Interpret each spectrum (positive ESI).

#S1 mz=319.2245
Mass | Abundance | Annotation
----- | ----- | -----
92.9708 | 5 | 
296.8970 | 5 | 
301.2140 | 87 | C18H30NaO2+ (loss of H2O)
319.2246 | 100 | C18H32NaO3+ precursor
Call: C18H32NaO3+; most likely C18H32O3 as [M+Na]+. No structure assigned. (p = 0.72). RT = 6.3 min

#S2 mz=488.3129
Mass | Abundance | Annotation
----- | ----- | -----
65.0781 | 8 | 
67.0548 | 9 | C5H7+
81.0701 | 11 | C6H9+
95.0857 | 14 | C7H11+
95.8982 | 7 | 
104.1071 | 14 | C5H14NO+
109.1013 | 8 | C8H13+
120.9664 | 12 | 
124.1130 | 8 | C8H14N+
125.8495 | 8 | 
143.8920 | 7 | 
145.9980 | 8 | C2H6NNaO3P+
202.7814 | 10 | 
272.9253 | 9 | 
316.2992 | 17 | 
328.3520 | 10 | 
334.3098 | 36 | 
445.2707 | 100 | C21H43NaO6P+ (loss of C2H5N)
470.3019 | 15 | C23H46NNaO5P+ (loss of H2O)
488.3135 | 50 | C23H48NNaO6P+ precursor
Call: A weak lead: LPE O-18:1, C23H48NO6P, [M+Na]+. This ion alone may not settle the call. (p = 0.72). RT = 6.5 min

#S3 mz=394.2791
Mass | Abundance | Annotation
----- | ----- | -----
57.0703 | 6 | C4H9+
69.0703 | 35 | C5H9+
80.9809 | 6 | 
81.0701 | 63 | C6H9+
83.0856 | 11 | C6H11+
88.0218 | 7 | C3H6NS+
93.0698 | 11 | C7H9+
95.0802 | 8 | 
95.0855 | 67 | C7H11+
105.0699 | 9 | C8H9+
107.0857 | 13 | C8H11+
109.1014 | 50 | C8H13+
121.1013 | 34 | C9H13+
122.0272 | 58 | C3H8NO2S+
123.1169 | 33 | C9H15+
126.0222 | 100 | 
134.0268 | 6 | C4H8NO2S+
135.1169 | 13 | C10H15+
145.0611 | 25 | 
147.1168 | 6 | C11H15+
149.1330 | 24 | C11H17+
149.9306 | 6 | 
163.1483 | 11 | C12H19+
264.1350 | 5 | 
335.1907 | 25 | 
394.2739 | 12 | C23H40NO2S+ precursor
Call: The ion is C23H40NO2S+. Likely class: Prenol lipids. (p = 1.00). RT = 6.3 min

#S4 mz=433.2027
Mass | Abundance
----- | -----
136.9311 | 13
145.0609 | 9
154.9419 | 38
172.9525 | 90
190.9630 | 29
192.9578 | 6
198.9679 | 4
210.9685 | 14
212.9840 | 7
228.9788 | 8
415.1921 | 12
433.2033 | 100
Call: Losses from the precursor: H2O to 415.1921. By mass alone: 145.0609 C5H9N2O3+. RT = 6.4 min

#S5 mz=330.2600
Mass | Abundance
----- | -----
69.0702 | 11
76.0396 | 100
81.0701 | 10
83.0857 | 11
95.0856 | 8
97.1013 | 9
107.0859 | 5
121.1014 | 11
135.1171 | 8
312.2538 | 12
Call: By mass alone: 121.1014 C9H13+, 97.1013 C7H13+, 95.0856 C7H11+, 83.0857 C6H11+, 81.0701 C6H9+, 76.0396 C2H6NO2+, 69.0702 C5H9+. RT = 6.4 min

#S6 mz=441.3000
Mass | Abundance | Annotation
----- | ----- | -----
62.0604 | 11 | 
67.0546 | 11 | C5H7+
69.0702 | 36 | C5H9+
81.0701 | 100 | C6H9+
93.0702 | 12 | C7H9+
95.0856 | 36 | C7H11+
107.0857 | 5 | C8H11+
109.1013 | 23 | C8H13+
121.1013 | 14 | C9H13+
123.1173 | 11 | C9H15+
135.1169 | 5 | C10H15+
149.1324 | 10 | C11H17+
181.0496 | 11 | C9H9O4+
195.0653 | 24 | C10H11O4+
199.0604 | 35 | 
209.0811 | 11 | C11H13O4+
223.0971 | 23 | C12H15O4+
237.1126 | 48 | C13H17O4+
249.1121 | 53 | C14H17O4+
266.2851 | 28 | 
267.2875 | 20 | 
268.2908 | 34 | 
285.3002 | 9 | 
286.3020 | 16 | 
305.1748 | 23 | C18H25O4+
317.1756 | 10 | C19H25O4+
422.2932 | 12 | 
441.2995 | 33 | C28H41O4+ precursor
Call: C28H41O4+; most likely C28H40O4 as [M+H]+. No structure assigned. This scan alone may not settle the call. (p = 0.83). RT = 6.4 min.
Chance of each structure for C28H40O4 [M+H]+: CC(C)=CCCC(C)=CCC1(CC=C(C)C)C(=O)C(CC=C(C)C)=C(O)C(C(=O)O)=C1C, p=0.04 | CC(=O)C1=C(O)C2(CC=C(C)C)CC(CC=C(C)C)C(C)(C)C(CC=C(C)C)(C1=O)C2=O, p=0.03 | CC(C)=CCC(=O)C1=C(O)C2(C)CC(CC=C(C)C)C(C)(C)C(CC=C(C)C)(C1=O)C2=O, p=0.03 | CC(=O)c1c(O)cc(OCC=C(C)CCC=C(C)C)c(CC=C(C)CCC=C(C)C)c1O, p=0.03 | something else, p=0.87

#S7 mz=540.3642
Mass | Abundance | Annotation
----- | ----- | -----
86.0967 | 17 | C5H12N+
104.1071 | 100 | C5H14NO+
124.9999 | 8 | C2H6O4P+
184.0734 | 66 | C5H15NO4P+
540.3648 | 8 | C26H55NO8P+ precursor
Call: C26H55NO8P+; most likely C26H54NO8P as [M+H]+. No structure assigned. Likely class: Glycerophospholipids. (p = 0.94). RT = 6.3 min

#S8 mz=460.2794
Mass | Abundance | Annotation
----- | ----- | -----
120.9663 | 8 | 
145.9980 | 6 | C2H6NNaO3P+
176.9925 | 41 | C3H7NaO5P+
195.0029 | 6 | C3H9NaO6P+
399.2278 | 10 | C19H37NaO5P+ (loss of C2H7NO)
417.2382 | 100 | C19H39NaO6P+ (loss of C2H5N)
418.2421 | 9 | 
460.2809 | 12 | C21H44NNaO6P+ precursor
Call: A weak lead: LPE O-16:1, C21H44NO6P, [M+Na]+. (p = 0.54). RT = 6.4 min

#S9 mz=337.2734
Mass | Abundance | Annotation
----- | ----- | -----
55.0546 | 15 | C4H7+
56.9653 | 12 | 
57.0339 | 7 | C3H5O+
67.0546 | 38 | C5H7+
69.0702 | 20 | C5H9+
79.0547 | 6 | C6H7+
81.0701 | 56 | C6H9+
83.0856 | 15 | C6H11+
93.0701 | 29 | C7H9+
95.0856 | 45 | C7H11+
97.1011 | 14 | C7H13+
107.0856 | 17 | C8H11+
109.1011 | 23 | C8H13+
121.1015 | 17 | C9H13+
123.1167 | 15 | C9H15+
133.1012 | 8 | C10H13+
161.1343 | 5 | 
182.8633 | 5 | 
319.1946 | 100 | 
320.1975 | 6 | 
335.1621 | 5 | 
337.2689 | 73 | 
Call: The ion is C21H37O3+. (p = 0.99). RT = 6.4 min

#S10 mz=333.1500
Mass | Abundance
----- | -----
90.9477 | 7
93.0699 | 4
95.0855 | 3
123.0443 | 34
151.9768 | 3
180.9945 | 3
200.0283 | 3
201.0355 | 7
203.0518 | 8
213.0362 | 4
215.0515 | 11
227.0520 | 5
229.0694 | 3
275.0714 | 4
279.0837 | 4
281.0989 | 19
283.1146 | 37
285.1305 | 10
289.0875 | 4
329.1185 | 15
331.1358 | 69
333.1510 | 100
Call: By mass alone: 123.0443 C7H7O2+, 93.0699 C7H9+. RT = 6.3 min

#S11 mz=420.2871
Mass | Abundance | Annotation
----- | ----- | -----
84.0809 | 14 | C5H10N+
266.2843 | 100 | C18H36N+
267.2886 | 8 | 
420.2885 | 18 | C21H43NO5P+ precursor
Call: A weak lead: LPE O-16:1, C21H44NO6P, [M+H-H2O]+. This ion alone may not settle the call. (p = 0.52). RT = 6.4 min

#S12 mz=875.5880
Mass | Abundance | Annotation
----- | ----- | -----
84.0811 | 8 | C5H10N+
155.0107 | 8 | C3H8O5P+
266.2844 | 100 | C18H36N+
267.2871 | 6 | 
284.2948 | 49 | C18H38NO+
364.2623 | 4 | C18H39NO4P+
420.2881 | 24 | C21H43NO5P+
438.2982 | 61 | C21H45NO6P+
439.3015 | 5 | 
Call: Tentative composition C42H89N2O12P2+. (p = 0.58). RT = 6.4 min

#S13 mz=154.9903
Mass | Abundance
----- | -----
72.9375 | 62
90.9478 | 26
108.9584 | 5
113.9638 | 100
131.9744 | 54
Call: Likely inorganic or metal-containing ion. (p = 0.80). RT = 6.3 min

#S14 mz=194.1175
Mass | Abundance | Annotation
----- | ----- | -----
58.0657 | 19 | C3H8N+
107.0492 | 4 | C7H7O+ (loss of C4H9NO)
135.0443 | 70 | C8H7O2+ (loss of C3H9N)
188.9248 | 6 | 
194.1178 | 100 | C11H16NO2+ precursor
Call: [M]+ of C11H16NO2; best candidate, uncertain: (4-carboxyphenyl)methyl-trimethylazanium, C[N+](C)(C)Cc1ccc(C(=O)O)cc1. (p = 0.57). RT = 6.3 min.
Chance of each structure for C11H16NO2 [M]+: (4-carboxyphenyl)methyl-trimethylazanium, C[N+](C)(C)Cc1ccc(C(=O)O)cc1, p=0.57 | (3-carboxyphenyl)methyl-trimethylazanium, C[N+](C)(C)Cc1cccc(C(=O)O)c1, p=0.06 | something else, p=0.37

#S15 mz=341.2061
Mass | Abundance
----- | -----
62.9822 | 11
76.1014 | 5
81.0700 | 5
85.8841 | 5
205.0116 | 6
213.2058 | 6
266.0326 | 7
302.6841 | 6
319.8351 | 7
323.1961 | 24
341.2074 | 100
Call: Losses from the precursor: H2O to 323.1961. By mass alone: 81.0700 C6H9+. RT = 6.3 min

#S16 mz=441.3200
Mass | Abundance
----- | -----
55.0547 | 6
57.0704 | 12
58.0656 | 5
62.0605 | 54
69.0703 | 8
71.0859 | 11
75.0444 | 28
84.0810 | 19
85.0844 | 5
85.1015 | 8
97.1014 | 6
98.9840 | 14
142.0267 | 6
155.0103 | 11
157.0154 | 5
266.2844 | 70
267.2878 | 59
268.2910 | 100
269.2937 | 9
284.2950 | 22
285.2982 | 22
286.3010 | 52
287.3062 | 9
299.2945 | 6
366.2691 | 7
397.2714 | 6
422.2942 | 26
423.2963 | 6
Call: By mass alone: 97.1014 C7H13+, 85.1015 C6H13+, 84.0810 C5H10N+, 75.0444 C3H7O2+, 71.0859 C5H11+, 69.0703 C5H9+, 62.0605 C2H8NO+, 58.0656 C3H8N+, 57.0704 C4H9+, 55.0547 C4H7+. Possible markers: 84.0810 (lysine or pipecolate immonium). RT = 6.3 min

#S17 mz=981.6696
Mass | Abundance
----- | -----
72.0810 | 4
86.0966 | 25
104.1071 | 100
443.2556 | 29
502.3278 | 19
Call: By mass alone: 104.1071 C5H14NO+, 86.0966 C5H12N+. Possible markers: 104.1071 (choline), 86.0966 (leucine or isoleucine immonium). RT = 6.4 min

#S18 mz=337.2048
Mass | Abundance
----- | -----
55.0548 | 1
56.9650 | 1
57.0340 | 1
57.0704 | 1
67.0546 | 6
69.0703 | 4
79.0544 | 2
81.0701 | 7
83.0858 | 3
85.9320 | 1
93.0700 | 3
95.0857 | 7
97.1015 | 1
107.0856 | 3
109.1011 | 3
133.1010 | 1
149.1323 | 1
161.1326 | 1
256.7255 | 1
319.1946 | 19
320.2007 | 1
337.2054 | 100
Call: Losses from the precursor: H2O to 319.1946. By mass alone: 161.1326 C12H17+, 133.1010 C10H13+, 109.1011 C8H13+, 107.0856 C8H11+, 97.1015 C7H13+, 95.0857 C7H11+, 93.0700 C7H9+, 83.0858 C6H11+, 81.0701 C6H9+, 79.0544 C6H7+, 69.0703 C5H9+, 67.0546 C5H7+, 57.0340 C3H5O+, 55.0548 C4H7+. Ranked ion formulas (unconfirmed): C16H33O5S+ (91% of fragment height). RT = 6.5 min

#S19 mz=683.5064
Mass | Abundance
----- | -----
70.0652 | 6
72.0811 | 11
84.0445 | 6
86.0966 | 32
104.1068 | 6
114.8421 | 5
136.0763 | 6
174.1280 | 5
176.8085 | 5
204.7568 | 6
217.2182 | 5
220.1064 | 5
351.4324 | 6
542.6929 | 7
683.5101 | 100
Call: By mass alone: 174.1280 C12H16N+, 136.0763 C8H10NO+, 104.1068 C5H14NO+, 86.0966 C5H12N+, 84.0445 C4H6NO+, 72.0811 C4H10N+, 70.0652 C4H8N+. Possible markers: 136.0763 (tyrosine immonium), 104.1068 (choline), 86.0966 (leucine or isoleucine immonium). RT = 6.3 min

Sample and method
Organism or sample type: Mus musculus
Instrument: Q Exactive
Run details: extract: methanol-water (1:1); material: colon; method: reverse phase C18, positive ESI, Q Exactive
Project: ABX 3D Mouse Plates 1-16
Tags: 3DMouse
